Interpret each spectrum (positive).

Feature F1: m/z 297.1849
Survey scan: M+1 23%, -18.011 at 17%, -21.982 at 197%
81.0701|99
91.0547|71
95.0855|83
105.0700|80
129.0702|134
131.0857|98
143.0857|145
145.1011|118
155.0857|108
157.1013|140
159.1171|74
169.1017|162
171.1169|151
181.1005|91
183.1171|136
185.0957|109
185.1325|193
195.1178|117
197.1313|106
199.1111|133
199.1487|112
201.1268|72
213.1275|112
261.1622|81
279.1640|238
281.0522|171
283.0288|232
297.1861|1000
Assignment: Ion formula probably C20H25O2+. Estimated probability 0.78. It comes off at 10.9 min. Energy setting: 32.
Peak assignments: m/z 81.0701 C6H9+; m/z 91.0547 C7H7+; m/z 95.0855 C7H11+; m/z 105.0700 C8H9+; m/z 129.0702 C10H9+; m/z 131.0857 C10H11+; m/z 143.0857 C11H11+; m/z 145.1011 C11H13+; m/z 155.0857 C12H11+; m/z 157.1013 C12H13+; m/z 159.1171 C12H15+; m/z 169.1017 C13H13+; m/z 171.1169 C13H15+; m/z 181.1005 C14H13+; m/z 183.1171 C14H15+; m/z 185.0957 C13H13O+; m/z 185.1325 C14H17+; m/z 195.1178 C15H15+; m/z 199.1111 C14H15O+; m/z 199.1487 C15H19+; m/z 201.1268 C14H17O+; m/z 213.1275 C15H17O+; m/z 297.1861 precursor

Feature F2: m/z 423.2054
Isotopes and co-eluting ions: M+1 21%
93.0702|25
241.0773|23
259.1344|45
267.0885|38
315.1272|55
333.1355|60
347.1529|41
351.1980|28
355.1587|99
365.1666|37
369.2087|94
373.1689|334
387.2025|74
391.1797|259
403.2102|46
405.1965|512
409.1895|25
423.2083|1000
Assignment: Mass differences fit CH4O to 391.1797. Candidate ion formulas, none certain: C20H31N4O4S+, score 0.11. It comes off at 11.0 min. Energy setting: 32.

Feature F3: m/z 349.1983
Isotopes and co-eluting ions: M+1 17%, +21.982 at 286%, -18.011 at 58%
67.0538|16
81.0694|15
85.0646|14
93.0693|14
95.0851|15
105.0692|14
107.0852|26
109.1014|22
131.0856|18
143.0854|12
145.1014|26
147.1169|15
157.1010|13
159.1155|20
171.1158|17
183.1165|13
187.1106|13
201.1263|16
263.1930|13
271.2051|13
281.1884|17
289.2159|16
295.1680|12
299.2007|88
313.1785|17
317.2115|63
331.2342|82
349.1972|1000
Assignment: C18H30NaO5+; most likely C18H30O5 as [M+Na]+. No structure assigned. This scan alone may not settle the call. Estimated probability 0.72. It comes off at 11.0 min. Energy setting: 32.
Peak assignments: m/z 67.0538 C5H7+; m/z 81.0694 C6H9+; m/z 85.0646 C5H9O+; m/z 93.0693 C7H9+; m/z 95.0851 C7H11+; m/z 105.0692 C8H9+; m/z 107.0852 C8H11+; m/z 109.1014 C8H13+; m/z 131.0856 C10H11+; m/z 143.0854 C11H11+; m/z 145.1014 C11H13+; m/z 147.1169 C11H15+; m/z 157.1010 C12H13+; m/z 183.1165 C14H15+; m/z 349.1972 precursor

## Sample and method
Species: Homo sapiens
Mass spectrometer: Thermo Q Exactive HF-X Orbitrap
Preparation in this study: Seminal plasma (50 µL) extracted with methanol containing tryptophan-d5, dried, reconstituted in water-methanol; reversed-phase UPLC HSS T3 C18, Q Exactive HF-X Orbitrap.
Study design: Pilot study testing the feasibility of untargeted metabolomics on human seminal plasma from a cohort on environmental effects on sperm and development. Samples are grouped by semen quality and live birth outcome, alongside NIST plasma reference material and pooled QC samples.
Sample metadata: birth outcome: Not-live birth; material: seminal plasma; clinical group: low semen quality
Study: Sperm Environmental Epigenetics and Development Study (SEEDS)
